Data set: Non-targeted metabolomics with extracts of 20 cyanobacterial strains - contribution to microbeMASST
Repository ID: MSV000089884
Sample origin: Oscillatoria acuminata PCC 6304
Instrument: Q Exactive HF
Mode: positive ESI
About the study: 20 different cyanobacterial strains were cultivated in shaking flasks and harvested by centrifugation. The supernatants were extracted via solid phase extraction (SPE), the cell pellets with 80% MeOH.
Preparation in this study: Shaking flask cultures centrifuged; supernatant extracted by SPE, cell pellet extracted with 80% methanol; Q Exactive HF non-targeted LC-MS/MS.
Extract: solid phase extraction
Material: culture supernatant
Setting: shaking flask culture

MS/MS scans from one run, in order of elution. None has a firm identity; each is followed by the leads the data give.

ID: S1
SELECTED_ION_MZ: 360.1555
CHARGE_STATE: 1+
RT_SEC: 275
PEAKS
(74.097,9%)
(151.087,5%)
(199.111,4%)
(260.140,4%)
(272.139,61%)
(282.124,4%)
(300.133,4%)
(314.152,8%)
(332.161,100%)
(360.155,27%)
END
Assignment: C18H22N3O5+; most likely C18H21N3O5 as [M+H]+. No structure assigned.
Annotated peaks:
360.155 C18H22N3O5+ precursor
332.161 C17H22N3O4+ (CO lost)
314.152 C17H20N3O3+ (CH2O2 lost)
282.124 C16H16N3O2+ (C2H6O3 lost)
260.140 C14H18N3O2+ (C4H4O3 lost)
151.087 C8H11N2O+
74.097 C4H12N+

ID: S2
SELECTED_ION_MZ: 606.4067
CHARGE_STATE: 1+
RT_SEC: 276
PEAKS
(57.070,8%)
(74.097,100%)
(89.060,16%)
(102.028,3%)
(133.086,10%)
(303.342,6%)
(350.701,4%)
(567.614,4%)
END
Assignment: Low-mass fragments fit 89.060 C4H9O2+, 74.097 C4H12N+, 57.070 C4H9+. Possible markers: 89.060 (polyethylene glycol unit). Formula: undetermined. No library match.

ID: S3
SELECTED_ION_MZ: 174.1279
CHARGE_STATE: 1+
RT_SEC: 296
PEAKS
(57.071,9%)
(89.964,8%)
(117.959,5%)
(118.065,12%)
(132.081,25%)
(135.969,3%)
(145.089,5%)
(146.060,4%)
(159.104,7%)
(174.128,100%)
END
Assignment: Tentatively 2,2,4-Trimethyl-1,2-dihydroquinoline, CC1=CC(C)(C)Nc2ccccc21 (C12H15N, [M+H]+).
Annotated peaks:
174.128 C12H16N+ precursor
159.104 C11H13N+•
145.089 C10H11N+•
132.081 C9H10N+ (C3H6 lost)
118.065 C8H8N+ (C4H8 lost)
57.071 C4H9+ (C8H7N lost)
Structure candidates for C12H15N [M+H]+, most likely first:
0.60 2,2,4-Trimethyl-1,2-dihydroquinoline, CC1=CC(C)(C)Nc2ccccc21
0.06 3-tert-butyl-1H-indole, CC(C)(C)c1c[nH]c2ccccc12
0.04 2-tert-butyl-3H-indole, CC(C)(C)C1=Nc2ccccc2C1
0.30 none of these

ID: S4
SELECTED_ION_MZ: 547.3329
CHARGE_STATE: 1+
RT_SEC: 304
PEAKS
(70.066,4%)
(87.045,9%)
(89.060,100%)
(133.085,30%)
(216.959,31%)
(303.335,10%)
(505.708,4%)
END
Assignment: Tentatively dodecaethylene glycol, OCCOCCOCCOCCOCCOCCOCCOCCOCCOCCOCCOCCO (C24H50O13, [M+H]+). Another ion of the same compound would help confirm this.
Annotated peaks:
133.085 C6H13O3+
89.060 C4H9O2+
87.045 C4H7O2+

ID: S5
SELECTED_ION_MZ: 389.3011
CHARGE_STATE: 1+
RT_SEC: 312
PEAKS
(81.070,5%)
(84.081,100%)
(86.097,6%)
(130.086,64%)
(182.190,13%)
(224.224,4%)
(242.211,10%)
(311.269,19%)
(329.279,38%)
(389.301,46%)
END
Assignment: Low-mass fragments fit 130.086 C6H12NO2+, 86.097 C5H12N+, 84.081 C5H10N+. Possible markers: 84.081 (lysine or pipecolate immonium). Formula: undetermined. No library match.

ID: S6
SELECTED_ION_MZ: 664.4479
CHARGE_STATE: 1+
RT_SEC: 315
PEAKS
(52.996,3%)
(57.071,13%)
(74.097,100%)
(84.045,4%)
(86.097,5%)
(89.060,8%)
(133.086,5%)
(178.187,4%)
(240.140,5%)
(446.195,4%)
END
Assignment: Low-mass fragments fit 133.086 C6H13O3+, 89.060 C4H9O2+, 74.097 C4H12N+. Formula: undetermined. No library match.

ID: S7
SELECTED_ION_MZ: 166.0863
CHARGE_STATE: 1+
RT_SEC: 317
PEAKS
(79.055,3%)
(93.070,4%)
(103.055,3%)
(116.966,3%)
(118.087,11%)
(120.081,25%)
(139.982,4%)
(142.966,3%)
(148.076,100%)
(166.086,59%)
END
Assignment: C9H12NO2+; most likely C9H11NO2 as [M+H]+. No structure assigned.
Annotated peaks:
166.086 C9H12NO2+ precursor
148.076 C9H10NO+ (H2O lost)
120.081 C8H10N+ (CH2O2 lost)
93.070 C7H9+ (C2H3NO2 lost)

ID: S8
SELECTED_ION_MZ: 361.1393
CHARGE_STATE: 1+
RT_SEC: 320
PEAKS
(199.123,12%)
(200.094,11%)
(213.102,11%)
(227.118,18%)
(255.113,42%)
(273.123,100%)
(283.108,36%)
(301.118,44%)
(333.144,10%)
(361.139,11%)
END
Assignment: C18H21N2O6+; most likely C18H20N2O6 as [M+H]+. No structure assigned.

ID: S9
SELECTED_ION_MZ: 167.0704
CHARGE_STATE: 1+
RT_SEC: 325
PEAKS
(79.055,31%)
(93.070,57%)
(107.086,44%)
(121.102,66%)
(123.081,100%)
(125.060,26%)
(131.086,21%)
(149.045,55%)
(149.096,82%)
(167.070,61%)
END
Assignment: The ion is C9H11O3+. This scan alone may not settle the call.
Annotated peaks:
167.070 C9H11O3+ precursor
125.060 C7H9O2+ (C2H2O lost)
123.081 C8H11O+ (CO2 lost)
93.070 C7H9+ (C2H2O3 lost)
79.055 C6H7+ (C3H4O3 lost)

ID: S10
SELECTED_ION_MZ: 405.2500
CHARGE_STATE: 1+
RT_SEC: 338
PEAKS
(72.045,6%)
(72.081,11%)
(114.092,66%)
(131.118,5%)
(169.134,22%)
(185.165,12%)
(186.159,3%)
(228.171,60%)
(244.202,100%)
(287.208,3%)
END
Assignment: Low-mass fragments fit 169.134 C9H17N2O+, 131.118 C6H15N2O+, 114.092 C6H12NO+, 72.081 C4H10N+, 72.045 C3H6NO+. Formula: undetermined. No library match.

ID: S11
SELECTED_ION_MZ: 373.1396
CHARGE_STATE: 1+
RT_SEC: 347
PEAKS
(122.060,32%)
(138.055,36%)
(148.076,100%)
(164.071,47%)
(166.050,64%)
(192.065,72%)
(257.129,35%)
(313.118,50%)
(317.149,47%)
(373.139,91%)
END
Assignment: Ion formula probably C19H21N2O6+.
Annotated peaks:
373.139 C19H21N2O6+ precursor
257.129 C15H17N2O2+ (C4H4O4 lost)
192.065 C10H10NO3+ (C9H11NO3 lost)
166.050 C8H8NO3+
164.071 C9H10NO2+
148.076 C9H10NO+
138.055 C7H8NO2+
122.060 C7H8NO+

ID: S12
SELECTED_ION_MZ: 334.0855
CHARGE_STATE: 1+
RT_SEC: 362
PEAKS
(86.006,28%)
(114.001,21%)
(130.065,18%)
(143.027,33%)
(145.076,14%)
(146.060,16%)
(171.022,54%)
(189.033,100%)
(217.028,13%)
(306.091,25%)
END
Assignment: C15H16N3O4S+; most likely C15H15N3O4S as [M+H]+. No structure assigned. Class: Carboxylic acids and derivatives.
Annotated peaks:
306.091 C14H16N3O3S+ (CO lost)
217.028 C7H9N2O4S+ (C8H7N lost)
189.033 C6H9N2O3S+ (C9H7NO lost)
171.022 C6H7N2O2S+ (C9H9NO2 lost)
146.060 C9H8NO+ (C6H8N2O3S lost)
145.076 C9H9N2+ (C6H7NO4S lost)
143.027 C5H7N2OS+ (C10H9NO3 lost)
130.065 C9H8N+
114.001 C4H4NOS+
86.006 C3H4NS+
Structure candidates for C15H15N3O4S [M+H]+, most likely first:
0.15 O=C(O)CNC(=O)C1CSC(c2c[nH]c3ccccc23)C(=O)N1 (in silico)
0.03 O=CN1C(C(=O)NCC(=O)O)CSC1c1c[nH]c2ccccc12 (in silico)
0.82 none of these

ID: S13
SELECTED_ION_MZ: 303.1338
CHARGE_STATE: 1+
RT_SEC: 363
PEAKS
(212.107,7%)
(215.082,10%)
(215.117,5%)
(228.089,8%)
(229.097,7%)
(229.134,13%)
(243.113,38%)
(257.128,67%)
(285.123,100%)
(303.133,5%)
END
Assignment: C16H19N2O4+; most likely C16H18N2O4 as [M+H]+. No structure assigned.
Annotated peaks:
303.133 C16H19N2O4+ precursor
257.128 C15H17N2O2+ (CH2O2 lost)
243.113 C14H15N2O2+ (C2H4O2 lost)
229.134 C14H17N2O+ (C2H2O3 lost)
229.097 C13H13N2O2+ (C3H6O2 lost)
215.082 C12H11N2O2+ (C4H8O2 lost)
212.107 C14H14NO+ (C2H5NO3 lost)
Structure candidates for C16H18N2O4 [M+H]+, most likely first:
0.26 C=CC1=C(C)C(=CC2=C(C)C(CCC(=O)O)C(=O)N2)NC1=O
0.26 C=CC1=C(C)C(=O)NC1=CC1=C(C)C(CCC(=O)O)C(=O)N1
0.48 none of these

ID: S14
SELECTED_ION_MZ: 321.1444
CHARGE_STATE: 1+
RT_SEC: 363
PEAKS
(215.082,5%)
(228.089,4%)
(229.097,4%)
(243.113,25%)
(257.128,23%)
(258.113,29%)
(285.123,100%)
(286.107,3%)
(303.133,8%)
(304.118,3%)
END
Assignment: C16H21N2O5+; most likely C16H20N2O5 as [M+H]+. No structure assigned.

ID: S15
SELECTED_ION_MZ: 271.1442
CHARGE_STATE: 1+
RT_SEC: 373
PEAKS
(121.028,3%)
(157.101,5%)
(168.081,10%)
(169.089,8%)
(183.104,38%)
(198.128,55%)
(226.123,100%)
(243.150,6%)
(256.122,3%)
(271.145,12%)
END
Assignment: C16H19N2O2+; most likely C16H18N2O2 as [M+H]+. No structure assigned.
Annotated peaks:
271.145 C16H19N2O2+ precursor
243.150 C15H19N2O+ (CO lost)
226.123 C15H16NO+ (CH3NO lost)
198.128 C14H16N+ (C2H3NO2 lost)
183.104 C13H13N+•
168.081 C12H10N+ (C4H9NO2 lost)
157.101 C12H13+ (C4H6N2O2 lost)
Structure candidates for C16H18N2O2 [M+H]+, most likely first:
0.07 CC1=CC(C)(C)N2C(=O)C(NC=O)c3cc(C)cc1c32
0.07 CC(=CCc1ccc2c(c1)NC(=O)C2=C(C)C)C(N)=O
0.07 CC1=CC(C)(C)N2C(=O)C(NC=O)c3c(C)ccc1c32
0.79 none of these

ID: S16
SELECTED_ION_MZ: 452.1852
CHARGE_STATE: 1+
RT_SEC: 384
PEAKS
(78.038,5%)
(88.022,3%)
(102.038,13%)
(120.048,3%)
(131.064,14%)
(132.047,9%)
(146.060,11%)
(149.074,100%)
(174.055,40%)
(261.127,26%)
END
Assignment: Ranked ion formulas (unconfirmed): C21H30N3O6S+ 0.54. If right, neutral C21H29N3O6S, [M+H]+. Assuming C21H30N3O6S+: assigned ions: 261.127 C11H21N2O3S+, 174.055 C10H8NO2+, 149.074 C5H13N2OS+, 146.060 C9H8NO+, 132.047 C5H10NOS+, 131.064 C5H11N2S+, 102.038 C4H8NS+, 78.038 C2H8NS+. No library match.

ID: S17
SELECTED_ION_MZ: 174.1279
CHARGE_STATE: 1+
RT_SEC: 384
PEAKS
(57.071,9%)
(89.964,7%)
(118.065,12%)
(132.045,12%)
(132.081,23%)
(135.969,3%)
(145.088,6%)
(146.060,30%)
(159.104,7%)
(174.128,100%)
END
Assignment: Tentatively 2,2,4-Trimethyl-1,2-dihydroquinoline, CC1=CC(C)(C)Nc2ccccc21 (C12H15N, [M+H]+).
Annotated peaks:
174.128 C12H16N+ precursor
159.104 C11H13N+•
145.088 C10H11N+•
132.081 C9H10N+ (C3H6 lost)
118.065 C8H8N+ (C4H8 lost)
57.071 C4H9+ (C8H7N lost)
Structure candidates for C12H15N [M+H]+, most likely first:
0.51 2,2,4-Trimethyl-1,2-dihydroquinoline, CC1=CC(C)(C)Nc2ccccc21
0.49 none of these

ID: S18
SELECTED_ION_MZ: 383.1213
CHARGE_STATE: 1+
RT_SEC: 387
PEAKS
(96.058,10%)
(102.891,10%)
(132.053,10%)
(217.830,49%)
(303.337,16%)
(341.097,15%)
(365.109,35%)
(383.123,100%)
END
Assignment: The ion is C18H20N2NaO6+. Another ion of the same compound would help confirm this.

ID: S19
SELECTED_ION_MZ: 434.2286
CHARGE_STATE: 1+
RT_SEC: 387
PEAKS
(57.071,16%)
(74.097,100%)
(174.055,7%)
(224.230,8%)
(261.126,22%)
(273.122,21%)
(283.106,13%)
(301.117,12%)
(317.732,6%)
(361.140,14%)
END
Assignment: Low-mass fragments fit 74.097 C4H12N+, 57.071 C4H9+. Formula: undetermined. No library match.

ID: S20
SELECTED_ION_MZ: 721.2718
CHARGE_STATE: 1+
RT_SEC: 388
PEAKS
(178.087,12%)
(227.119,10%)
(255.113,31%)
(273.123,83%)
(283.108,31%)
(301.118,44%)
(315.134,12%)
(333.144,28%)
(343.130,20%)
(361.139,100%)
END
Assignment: C36H41N4O12+; most likely C18H20N2O6 as [2M+H]+. No structure assigned. Another ion of the same compound would help confirm this.
Annotated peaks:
343.130 C18H19N2O5+
315.134 C17H19N2O4+
283.108 C16H15N2O3+
273.123 C15H17N2O3+
255.113 C15H15N2O2+
227.119 C14H15N2O+
178.087 C10H12NO2+

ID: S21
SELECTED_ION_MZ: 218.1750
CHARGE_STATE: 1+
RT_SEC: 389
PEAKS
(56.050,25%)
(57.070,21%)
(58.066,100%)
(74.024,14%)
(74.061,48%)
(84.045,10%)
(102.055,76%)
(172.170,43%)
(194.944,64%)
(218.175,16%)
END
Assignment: Tentatively 2-amino-4-heptoxybutanoic acid, CCCCCCCOCCC(N)C(=O)O (C11H23NO3, [M+H]+). Class: Carboxylic acids and derivatives.
Annotated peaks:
218.175 C11H24NO3+ precursor
172.170 C10H22NO+ (CH2O2 lost)
102.055 C4H8NO2+ (C7H16O lost)
84.045 C4H6NO+ (C7H18O2 lost)
74.061 C3H8NO+ (C8H16O2 lost)
74.024 C2H4NO2+ (C9H20O lost)
58.066 C3H8N+ (C8H16O3 lost)
57.070 C4H9+ (C7H15NO3 lost)
56.050 C3H6N+ (C8H18O3 lost)
Structure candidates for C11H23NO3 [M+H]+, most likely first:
0.61 2-amino-4-heptoxybutanoic acid, CCCCCCCOCCC(N)C(=O)O
0.39 none of these

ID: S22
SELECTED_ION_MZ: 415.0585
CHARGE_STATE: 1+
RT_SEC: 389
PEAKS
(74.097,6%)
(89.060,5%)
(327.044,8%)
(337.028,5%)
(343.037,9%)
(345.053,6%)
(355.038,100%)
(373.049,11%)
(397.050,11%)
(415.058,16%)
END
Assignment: Mass differences fit H2O to 397.050, C2H2O to 373.049, C2H4O2 to 355.038. Low-mass fragments fit 89.060 C4H9O2+, 74.097 C4H12N+. Formula: undetermined. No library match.

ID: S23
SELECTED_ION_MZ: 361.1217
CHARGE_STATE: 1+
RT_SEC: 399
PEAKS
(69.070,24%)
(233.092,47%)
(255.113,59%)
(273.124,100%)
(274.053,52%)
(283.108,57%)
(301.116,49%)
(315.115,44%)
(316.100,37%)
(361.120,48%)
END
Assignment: Ranked ion formulas (unconfirmed): C18H21N2O4S+ 0.92. If right, neutral C18H20N2O4S, [M+H]+. Assuming C18H21N2O4S+: peaks explained: 283.108 C16H15N2O3+, 274.053 C14H12NO3S+, 273.124 C15H17N2O3+, 255.113 C15H15N2O2+, 233.092 C12H13N2O3+, 69.070 C5H9+. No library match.

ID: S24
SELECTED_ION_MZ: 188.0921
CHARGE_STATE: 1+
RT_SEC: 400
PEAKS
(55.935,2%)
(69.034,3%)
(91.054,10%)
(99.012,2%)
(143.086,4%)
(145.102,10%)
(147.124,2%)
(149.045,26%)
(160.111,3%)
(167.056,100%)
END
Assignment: Reads as siloxane background ion.

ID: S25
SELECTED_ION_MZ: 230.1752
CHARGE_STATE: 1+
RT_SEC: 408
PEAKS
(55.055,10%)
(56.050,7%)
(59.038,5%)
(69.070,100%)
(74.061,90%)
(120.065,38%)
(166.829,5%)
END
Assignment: C12H24NO3+; most likely C12H23NO3 as [M+H]+. No structure assigned. Class: Carboxylic acids and derivatives.
Annotated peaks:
120.065 C4H10NO3+ (C8H14 lost)
74.061 C3H8NO+ (C9H16O2 lost)
69.070 C5H9+ (C7H15NO3 lost)
56.050 C3H6N+ (C9H18O3 lost)
55.055 C4H7+ (C8H17NO3 lost)

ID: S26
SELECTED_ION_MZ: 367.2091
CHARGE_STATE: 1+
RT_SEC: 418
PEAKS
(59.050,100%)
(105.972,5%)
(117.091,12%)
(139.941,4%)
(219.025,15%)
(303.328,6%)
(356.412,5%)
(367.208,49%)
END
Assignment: Ion formula probably C18H32NaO6+.
Annotated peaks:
367.208 C18H32NaO6+ precursor
117.091 C6H13O2+
59.050 C3H7O+

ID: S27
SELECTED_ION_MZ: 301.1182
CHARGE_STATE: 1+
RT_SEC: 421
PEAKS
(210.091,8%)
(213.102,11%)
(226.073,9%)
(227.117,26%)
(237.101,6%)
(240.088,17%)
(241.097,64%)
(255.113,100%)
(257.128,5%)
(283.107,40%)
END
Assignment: C16H17N2O4+; most likely C16H16N2O4 as [M+H]+. No structure assigned.

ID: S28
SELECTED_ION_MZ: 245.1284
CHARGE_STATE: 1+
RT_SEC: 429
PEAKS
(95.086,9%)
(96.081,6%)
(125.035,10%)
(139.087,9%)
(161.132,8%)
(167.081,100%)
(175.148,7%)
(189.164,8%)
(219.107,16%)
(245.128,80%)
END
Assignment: C14H17N2O2+; most likely C14H16N2O2 as [M+H]+. No structure assigned.
Annotated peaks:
245.128 C14H17N2O2+ precursor
167.081 C8H11N2O2+ (C6H6 lost)
161.132 C12H17+ (C2N2O2 lost)
139.087 C7H11N2O+ (C7H6O lost)
125.035 C5H5N2O2+ (C9H12 lost)
96.081 C6H10N+ (C8H7NO2 lost)
95.086 C7H11+ (C7H6N2O2 lost)

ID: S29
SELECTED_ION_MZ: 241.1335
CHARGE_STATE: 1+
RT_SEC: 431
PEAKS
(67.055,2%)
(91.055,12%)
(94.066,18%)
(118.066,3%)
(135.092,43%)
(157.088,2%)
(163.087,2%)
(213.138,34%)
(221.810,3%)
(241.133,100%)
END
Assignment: C15H17N2O+; most likely C15H16N2O as [M+H]+. No structure assigned.
Annotated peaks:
241.133 C15H17N2O+ precursor
213.138 C14H17N2+ (CO lost)
163.087 C9H11N2O+ (C6H6 lost)
135.092 C8H11N2+ (C7H6O lost)
118.066 C8H8N+ (C7H9NO lost)
94.066 C6H8N+ (C9H9NO lost)
91.055 C7H7+ (C8H10N2O lost)
67.055 C5H7+ (C10H10N2O lost)

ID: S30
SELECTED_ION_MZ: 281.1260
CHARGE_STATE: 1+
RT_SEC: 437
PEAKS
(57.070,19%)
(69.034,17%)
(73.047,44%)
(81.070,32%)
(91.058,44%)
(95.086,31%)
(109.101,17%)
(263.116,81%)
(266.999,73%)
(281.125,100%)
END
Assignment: Mass differences fit H2O to 263.116. Low-mass fragments fit 109.101 C8H13+, 95.086 C7H11+, 81.070 C6H9+, 69.034 C4H5O+, 57.070 C4H9+. Formula: undetermined. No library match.

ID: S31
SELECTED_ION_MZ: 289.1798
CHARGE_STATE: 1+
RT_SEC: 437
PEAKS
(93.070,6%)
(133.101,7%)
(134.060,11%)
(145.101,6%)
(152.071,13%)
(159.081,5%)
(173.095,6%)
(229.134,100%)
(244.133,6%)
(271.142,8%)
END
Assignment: The ion is C18H25O3+. This scan alone may not settle the call. Some main peaks are unassigned, so the spectrum may be mixed.

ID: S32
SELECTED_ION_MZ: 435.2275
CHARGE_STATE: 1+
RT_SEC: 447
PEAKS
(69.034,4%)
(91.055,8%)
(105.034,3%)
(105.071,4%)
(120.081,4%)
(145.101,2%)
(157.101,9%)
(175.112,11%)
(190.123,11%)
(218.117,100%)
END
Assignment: Ion formula probably C26H31N2O4+.
Annotated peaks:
218.117 C13H16NO2+
190.123 C12H16NO+
175.112 C12H15O+
157.101 C12H13+
120.081 C8H10N+
105.071 C8H9+
91.055 C7H7+
69.034 C4H5O+

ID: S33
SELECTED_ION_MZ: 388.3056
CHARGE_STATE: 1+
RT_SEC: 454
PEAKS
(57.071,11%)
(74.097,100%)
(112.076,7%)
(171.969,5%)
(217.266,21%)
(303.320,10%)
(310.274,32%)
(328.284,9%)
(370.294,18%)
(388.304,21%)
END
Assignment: Ion formula probably C21H42NO5+.
Annotated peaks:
388.304 C21H42NO5+ precursor
310.274 C19H36NO2+ (C2H6O3 lost)
112.076 C6H10NO+
74.097 C4H12N+
57.071 C4H9+

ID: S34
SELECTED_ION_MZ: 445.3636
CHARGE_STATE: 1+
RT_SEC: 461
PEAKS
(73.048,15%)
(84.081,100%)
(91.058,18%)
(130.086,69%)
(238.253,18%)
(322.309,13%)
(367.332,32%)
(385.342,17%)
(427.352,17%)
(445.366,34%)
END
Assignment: C24H49N2O5+; most likely C24H48N2O5 as [M+H]+. No structure assigned. Class: Carboxylic acids and derivatives.
Annotated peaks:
445.366 C24H49N2O5+ precursor
367.332 C22H43N2O2+ (C2H6O3 lost)
130.086 C6H12NO2+
84.081 C5H10N+
